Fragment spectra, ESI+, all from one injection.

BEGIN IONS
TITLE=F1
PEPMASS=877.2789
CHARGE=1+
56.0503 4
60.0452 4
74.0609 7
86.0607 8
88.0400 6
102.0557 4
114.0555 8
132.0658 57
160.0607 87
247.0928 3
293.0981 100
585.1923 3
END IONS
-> No confident formula. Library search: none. It comes off at 0.9 min.

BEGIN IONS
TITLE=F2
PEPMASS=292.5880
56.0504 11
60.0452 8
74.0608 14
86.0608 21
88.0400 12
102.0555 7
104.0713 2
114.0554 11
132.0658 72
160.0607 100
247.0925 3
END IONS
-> No confident formula. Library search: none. It comes off at 0.9 min.

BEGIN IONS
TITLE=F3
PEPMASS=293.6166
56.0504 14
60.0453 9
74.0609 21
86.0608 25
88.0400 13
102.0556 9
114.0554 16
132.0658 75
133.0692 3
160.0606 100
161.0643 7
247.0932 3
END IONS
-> No confident formula. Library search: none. It comes off at 1.0 min.

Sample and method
MS platform: Q Exactive
Preparation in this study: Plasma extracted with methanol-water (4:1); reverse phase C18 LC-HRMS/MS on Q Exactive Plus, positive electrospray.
Run type: pooled QC
Method: C18 positive, Q Exactive Plus
Project: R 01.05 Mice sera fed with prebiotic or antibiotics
Keywords: C57Bl/6, Mice, plasma
MassIVE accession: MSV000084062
